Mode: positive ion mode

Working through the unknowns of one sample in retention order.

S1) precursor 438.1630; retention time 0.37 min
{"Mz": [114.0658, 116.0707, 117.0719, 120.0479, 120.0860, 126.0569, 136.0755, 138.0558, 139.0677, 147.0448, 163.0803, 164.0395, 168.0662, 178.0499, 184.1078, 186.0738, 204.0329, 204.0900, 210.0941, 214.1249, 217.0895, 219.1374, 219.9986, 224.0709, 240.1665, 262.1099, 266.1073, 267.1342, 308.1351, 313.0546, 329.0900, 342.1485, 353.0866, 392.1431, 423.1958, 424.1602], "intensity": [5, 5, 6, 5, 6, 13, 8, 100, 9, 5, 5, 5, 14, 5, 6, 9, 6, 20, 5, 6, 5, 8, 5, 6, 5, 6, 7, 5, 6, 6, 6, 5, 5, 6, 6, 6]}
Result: Best ion formula, uncertain: C17H28NO12+.
Annotated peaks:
  353.0866 = C16H17O9+
  329.0900 = C14H17O9+
  308.1351 = C12H22NO8+
  262.1099 = C14H16NO4+
  224.0709 = C14H10NO2+
  219.1374 = C14H19O2+
  178.0499 = C9H8NO3+
  168.0662 = C8H10NO3+
  147.0448 = C9H7O2+
  138.0558 = C7H8NO2+
  136.0755 = C8H10NO+
  116.0707 = C5H10NO2+

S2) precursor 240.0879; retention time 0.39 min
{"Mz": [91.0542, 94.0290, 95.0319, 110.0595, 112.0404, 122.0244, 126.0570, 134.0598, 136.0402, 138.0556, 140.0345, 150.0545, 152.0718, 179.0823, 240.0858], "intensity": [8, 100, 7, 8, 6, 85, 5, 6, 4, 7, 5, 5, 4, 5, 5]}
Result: Best ion formula, uncertain: C11H14NO5+. A better scan would help confirm this.
Annotated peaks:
  240.0858 = C11H14NO5+ (precursor)
  152.0718 = C8H10NO2+
  150.0545 = C8H8NO2+
  140.0345 = C6H6NO3+
  138.0556 = C7H8NO2+
  136.0402 = C7H6NO2+
  134.0598 = C8H8NO+
  122.0244 = C6H4NO2+
  112.0404 = C5H6NO2+
  110.0595 = C6H8NO+
  94.0290 = C5H4NO+
  91.0542 = C7H7+

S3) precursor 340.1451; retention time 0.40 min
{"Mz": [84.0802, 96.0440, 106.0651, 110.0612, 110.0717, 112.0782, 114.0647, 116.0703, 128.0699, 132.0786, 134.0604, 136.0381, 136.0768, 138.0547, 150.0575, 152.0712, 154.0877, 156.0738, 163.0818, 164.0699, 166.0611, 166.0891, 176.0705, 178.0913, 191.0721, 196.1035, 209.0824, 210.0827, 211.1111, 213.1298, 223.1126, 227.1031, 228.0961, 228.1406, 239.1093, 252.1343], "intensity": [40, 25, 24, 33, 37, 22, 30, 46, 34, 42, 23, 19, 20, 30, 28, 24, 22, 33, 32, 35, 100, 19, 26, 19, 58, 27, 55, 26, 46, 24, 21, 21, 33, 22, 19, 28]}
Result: Precursor loses C6H10O5 to 178.0913. Low-mass fragments fit 154.0877 C8H12NO2+, 136.0768 C8H10NO+, 116.0703 C5H10NO2+, 110.0612 C6H8NO+, 106.0651 C7H8N+, 84.0802 C5H10N+.

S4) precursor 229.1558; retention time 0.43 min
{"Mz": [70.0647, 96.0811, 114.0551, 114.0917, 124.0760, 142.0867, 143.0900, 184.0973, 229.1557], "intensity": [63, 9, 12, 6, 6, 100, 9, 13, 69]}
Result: [M]+ of C11H21N2O3; best candidate, uncertain: Tmap, CC(C(=O)N1CCCC1C(=O)[O-])[N+](C)(C)C. The spectrum may be mixed.
Annotated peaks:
  229.1557 = C11H21N2O3+ (precursor)
  184.0973 = C9H14NO3+
  142.0867 = C7H12NO2+
  124.0760 = C7H10NO+
  114.0917 = C6H12NO+
  114.0551 = C5H8NO2+
  96.0811 = C6H10N+
  70.0647 = C4H8N+
Chance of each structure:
  Tmap, CC(C(=O)N1CCCC1C(=O)[O-])[N+](C)(C)C as [M]+ (65%)
  C[N+](C)(C)CCC(=O)N1CCCC1C(=O)O as [M]+ (in silico) (3%)
  none of these (32%)

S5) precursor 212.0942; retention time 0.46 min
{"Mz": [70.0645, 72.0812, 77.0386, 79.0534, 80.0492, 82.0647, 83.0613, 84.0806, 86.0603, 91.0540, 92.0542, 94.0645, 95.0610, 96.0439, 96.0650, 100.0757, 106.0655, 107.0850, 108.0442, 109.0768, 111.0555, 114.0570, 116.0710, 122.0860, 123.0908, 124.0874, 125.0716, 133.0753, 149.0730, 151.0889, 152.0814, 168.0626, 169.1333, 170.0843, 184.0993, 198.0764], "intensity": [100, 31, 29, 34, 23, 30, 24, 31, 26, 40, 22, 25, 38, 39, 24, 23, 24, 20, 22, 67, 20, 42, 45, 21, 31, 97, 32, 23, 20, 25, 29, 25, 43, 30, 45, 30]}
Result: Candidate ion formulas, none certain: C11H10N5+ (score 0.59, explains 58%). If right, neutral C11H9N5, [M+H]+. Under C11H10N5+: assigned ions: 106.0655 C7H8N+, 95.0610 C5H7N2+, 91.0540 C7H7+, 80.0492 C5H6N+, 77.0386 C6H5+.

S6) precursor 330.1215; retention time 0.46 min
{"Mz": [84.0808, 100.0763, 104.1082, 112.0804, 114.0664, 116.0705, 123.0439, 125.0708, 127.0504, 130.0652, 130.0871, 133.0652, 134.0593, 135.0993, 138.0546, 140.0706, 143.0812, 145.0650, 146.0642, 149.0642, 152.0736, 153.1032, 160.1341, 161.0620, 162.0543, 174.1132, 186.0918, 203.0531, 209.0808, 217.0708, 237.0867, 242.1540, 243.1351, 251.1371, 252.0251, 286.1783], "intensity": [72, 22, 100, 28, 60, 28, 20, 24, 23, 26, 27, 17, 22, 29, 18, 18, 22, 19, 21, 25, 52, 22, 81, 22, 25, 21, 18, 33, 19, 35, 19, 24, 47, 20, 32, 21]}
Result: Low-mass fragments fit 160.1341 C8H18NO2+, 153.1032 C8H13N2O+, 130.0871 C6H12NO2+, 130.0652 C9H8N+, 127.0504 C5H7N2O2+, 116.0705 C5H10NO2+, 104.1082 C5H14NO+, 84.0808 C5H10N+.

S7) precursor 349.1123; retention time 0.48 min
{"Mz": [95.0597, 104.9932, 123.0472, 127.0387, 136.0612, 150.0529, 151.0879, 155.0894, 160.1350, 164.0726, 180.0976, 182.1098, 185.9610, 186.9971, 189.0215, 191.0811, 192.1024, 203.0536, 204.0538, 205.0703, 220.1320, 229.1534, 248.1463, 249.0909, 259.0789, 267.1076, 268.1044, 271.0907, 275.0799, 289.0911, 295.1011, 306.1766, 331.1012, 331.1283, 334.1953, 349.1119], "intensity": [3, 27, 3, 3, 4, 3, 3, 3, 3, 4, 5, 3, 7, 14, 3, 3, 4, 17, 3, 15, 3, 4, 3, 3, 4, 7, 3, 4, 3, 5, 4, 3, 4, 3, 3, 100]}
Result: Precursor loses H2O to 331.1012, C2H4O2 to 289.0911, C6H10O4 to 203.0536.

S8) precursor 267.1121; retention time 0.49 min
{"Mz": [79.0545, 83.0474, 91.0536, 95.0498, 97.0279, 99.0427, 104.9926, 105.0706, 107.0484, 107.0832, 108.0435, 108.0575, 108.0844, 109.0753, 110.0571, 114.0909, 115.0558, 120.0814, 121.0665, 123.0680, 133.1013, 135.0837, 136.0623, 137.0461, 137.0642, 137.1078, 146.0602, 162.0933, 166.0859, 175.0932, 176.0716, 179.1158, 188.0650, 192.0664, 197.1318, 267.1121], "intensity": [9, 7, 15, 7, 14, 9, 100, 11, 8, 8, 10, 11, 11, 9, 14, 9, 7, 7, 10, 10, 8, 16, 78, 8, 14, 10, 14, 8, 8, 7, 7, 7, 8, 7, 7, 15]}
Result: Best ion formula, uncertain: C11H20KN2O3+. This ion alone may not settle the call.

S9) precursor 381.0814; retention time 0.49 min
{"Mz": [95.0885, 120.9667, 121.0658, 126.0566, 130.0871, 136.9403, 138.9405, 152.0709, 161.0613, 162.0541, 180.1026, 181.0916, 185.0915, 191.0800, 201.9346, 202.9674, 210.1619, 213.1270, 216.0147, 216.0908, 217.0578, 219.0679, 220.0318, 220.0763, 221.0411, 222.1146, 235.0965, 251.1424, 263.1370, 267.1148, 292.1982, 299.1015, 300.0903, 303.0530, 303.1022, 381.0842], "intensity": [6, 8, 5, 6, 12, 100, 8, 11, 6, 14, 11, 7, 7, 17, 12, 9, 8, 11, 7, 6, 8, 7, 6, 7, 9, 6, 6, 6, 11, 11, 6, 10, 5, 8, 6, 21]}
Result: Low-mass fragments fit 130.0871 C6H12NO2+, 121.0658 C8H9O+.

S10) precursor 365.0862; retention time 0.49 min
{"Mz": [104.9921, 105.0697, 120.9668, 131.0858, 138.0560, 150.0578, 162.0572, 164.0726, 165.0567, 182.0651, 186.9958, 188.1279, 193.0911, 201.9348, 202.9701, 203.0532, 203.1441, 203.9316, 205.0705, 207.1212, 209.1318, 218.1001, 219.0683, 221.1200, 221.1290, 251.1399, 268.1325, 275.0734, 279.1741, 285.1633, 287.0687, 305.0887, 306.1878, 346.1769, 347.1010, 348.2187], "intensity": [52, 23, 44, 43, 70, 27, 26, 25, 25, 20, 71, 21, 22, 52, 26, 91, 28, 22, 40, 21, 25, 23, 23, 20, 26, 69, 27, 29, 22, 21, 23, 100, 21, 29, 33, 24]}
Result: Low-mass fragments fit 138.0560 C7H8NO2+, 131.0858 C10H11+, 105.0697 C8H9+. The spectrum may be mixed.

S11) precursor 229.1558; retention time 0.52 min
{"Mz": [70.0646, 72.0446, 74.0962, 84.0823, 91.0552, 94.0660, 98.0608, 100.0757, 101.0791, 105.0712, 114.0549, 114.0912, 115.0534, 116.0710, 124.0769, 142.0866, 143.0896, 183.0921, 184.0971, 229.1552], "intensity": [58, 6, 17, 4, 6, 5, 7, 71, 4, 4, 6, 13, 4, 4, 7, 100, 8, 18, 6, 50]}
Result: C11H21N2O3+; most likely C11H20N2O3 as [M+H]+. No structure assigned.
Annotated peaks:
  229.1552 = C11H21N2O3+ (precursor)
  142.0866 = C7H12NO2+
  124.0769 = C7H10NO+
  116.0710 = C5H10NO2+
  114.0912 = C6H12NO+
  114.0549 = C5H8NO2+
  105.0712 = C8H9+
  100.0757 = C5H10NO+
  98.0608 = C5H8NO+
  94.0660 = C6H8N+
  91.0552 = C7H7+
  74.0962 = C4H12N+
  72.0446 = C3H6NO+
  70.0646 = C4H8N+

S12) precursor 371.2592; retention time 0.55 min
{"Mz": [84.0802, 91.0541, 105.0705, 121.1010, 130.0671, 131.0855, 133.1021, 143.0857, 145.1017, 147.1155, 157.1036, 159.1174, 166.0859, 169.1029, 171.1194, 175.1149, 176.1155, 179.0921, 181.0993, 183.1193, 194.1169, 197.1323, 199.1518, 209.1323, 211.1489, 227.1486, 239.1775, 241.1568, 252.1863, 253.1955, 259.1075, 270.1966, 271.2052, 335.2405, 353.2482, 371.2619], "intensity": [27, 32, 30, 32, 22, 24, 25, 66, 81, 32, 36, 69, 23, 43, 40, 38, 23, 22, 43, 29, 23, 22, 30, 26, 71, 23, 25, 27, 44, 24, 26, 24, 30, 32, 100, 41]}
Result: Precursor loses H2O to 353.2482. Low-mass fragments fit 169.1029 C13H13+, 159.1174 C12H15+, 145.1017 C11H13+, 143.0857 C11H11+, 133.1021 C10H13+, 131.0855 C10H11+, 121.1010 C9H13+, 105.0705 C8H9+, 91.0541 C7H7+, 84.0802 C5H10N+. The spectrum may be mixed.

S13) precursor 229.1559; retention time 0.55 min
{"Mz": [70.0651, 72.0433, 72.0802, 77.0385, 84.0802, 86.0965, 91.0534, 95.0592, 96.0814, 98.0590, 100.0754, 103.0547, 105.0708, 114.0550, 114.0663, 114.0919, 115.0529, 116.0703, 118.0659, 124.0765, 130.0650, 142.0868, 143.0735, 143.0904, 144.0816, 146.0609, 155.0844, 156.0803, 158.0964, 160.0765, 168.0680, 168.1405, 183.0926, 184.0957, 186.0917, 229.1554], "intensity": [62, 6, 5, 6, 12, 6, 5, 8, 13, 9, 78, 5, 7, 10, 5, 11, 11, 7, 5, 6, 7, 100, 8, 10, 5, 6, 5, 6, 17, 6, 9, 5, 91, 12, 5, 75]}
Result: Best ion formula, uncertain: C11H21N2O3+.
Annotated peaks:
  229.1554 = C11H21N2O3+ (precursor)
  158.0964 = C11H12N+
  144.0816 = C10H10N+
  142.0868 = C7H12NO2+
  130.0650 = C9H8N+
  124.0765 = C7H10NO+
  118.0659 = C8H8N+
  116.0703 = C5H10NO2+
  114.0919 = C6H12NO+
  114.0550 = C5H8NO2+
  105.0708 = C8H9+
  103.0547 = C8H7+
  100.0754 = C5H10NO+
  96.0814 = C6H10N+
  86.0965 = C5H12N+
  84.0802 = C5H10N+
  77.0385 = C6H5+
  72.0802 = C4H10N+
  70.0651 = C4H8N+

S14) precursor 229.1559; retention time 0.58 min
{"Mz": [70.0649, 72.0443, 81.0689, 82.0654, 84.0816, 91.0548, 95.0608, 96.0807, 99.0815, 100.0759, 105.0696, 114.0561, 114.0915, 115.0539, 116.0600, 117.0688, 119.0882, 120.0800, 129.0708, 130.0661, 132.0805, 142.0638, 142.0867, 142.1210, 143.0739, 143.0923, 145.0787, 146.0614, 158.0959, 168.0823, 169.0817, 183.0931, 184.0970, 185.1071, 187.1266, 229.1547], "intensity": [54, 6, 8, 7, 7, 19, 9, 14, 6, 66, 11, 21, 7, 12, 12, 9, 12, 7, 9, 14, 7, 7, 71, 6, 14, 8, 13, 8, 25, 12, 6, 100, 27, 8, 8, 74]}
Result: Best ion formula, uncertain: C11H21N2O3+. A better scan would help confirm this.
Annotated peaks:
  229.1547 = C11H21N2O3+ (precursor)
  158.0959 = C11H12N+
  143.0739 = C10H9N+•
  142.0867 = C7H12NO2+
  132.0805 = C9H10N+
  130.0661 = C9H8N+
  129.0708 = C10H9+
  115.0539 = C9H7+
  114.0915 = C6H12NO+
  114.0561 = C5H8NO2+
  105.0696 = C8H9+
  100.0759 = C5H10NO+
  99.0815 = C6H11O+
  96.0807 = C6H10N+
  95.0608 = C5H7N2+
  91.0548 = C7H7+
  84.0816 = C5H10N+
  82.0654 = C5H8N+
  72.0443 = C3H6NO+
  70.0649 = C4H8N+

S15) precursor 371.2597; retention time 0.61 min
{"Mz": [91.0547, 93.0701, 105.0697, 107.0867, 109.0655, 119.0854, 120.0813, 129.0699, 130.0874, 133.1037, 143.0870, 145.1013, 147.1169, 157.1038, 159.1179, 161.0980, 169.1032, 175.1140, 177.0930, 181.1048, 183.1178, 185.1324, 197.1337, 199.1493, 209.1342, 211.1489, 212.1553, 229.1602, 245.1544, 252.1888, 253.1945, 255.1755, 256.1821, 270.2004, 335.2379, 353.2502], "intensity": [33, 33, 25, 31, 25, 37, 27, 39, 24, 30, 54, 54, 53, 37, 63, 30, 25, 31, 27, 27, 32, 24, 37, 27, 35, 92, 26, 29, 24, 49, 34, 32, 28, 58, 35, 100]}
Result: Precursor loses 2 H2O to 335.2379. Low-mass fragments fit 159.1179 C12H15+, 147.1169 C11H15+, 145.1013 C11H13+, 143.0870 C11H11+, 130.0874 C6H12NO2+, 129.0699 C10H9+, 120.0813 C8H10N+, 119.0854 C9H11+, 109.0655 C7H9O+, 107.0867 C8H11+, 105.0697 C8H9+, 93.0701 C7H9+, 91.0547 C7H7+.

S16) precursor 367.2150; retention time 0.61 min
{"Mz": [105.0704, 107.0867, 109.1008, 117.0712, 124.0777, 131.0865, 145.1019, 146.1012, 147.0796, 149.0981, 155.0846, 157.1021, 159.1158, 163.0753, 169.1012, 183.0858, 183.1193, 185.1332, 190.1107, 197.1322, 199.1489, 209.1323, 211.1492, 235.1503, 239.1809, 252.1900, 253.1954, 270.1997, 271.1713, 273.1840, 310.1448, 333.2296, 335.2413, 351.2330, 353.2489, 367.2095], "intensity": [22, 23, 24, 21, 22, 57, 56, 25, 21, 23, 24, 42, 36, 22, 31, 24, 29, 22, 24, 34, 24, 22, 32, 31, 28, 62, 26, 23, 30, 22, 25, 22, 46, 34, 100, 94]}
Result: Low-mass fragments fit 169.1012 C13H13+, 157.1021 C12H13+, 145.1019 C11H13+, 131.0865 C10H11+, 117.0712 C9H9+, 109.1008 C8H13+, 107.0867 C8H11+, 105.0704 C8H9+.
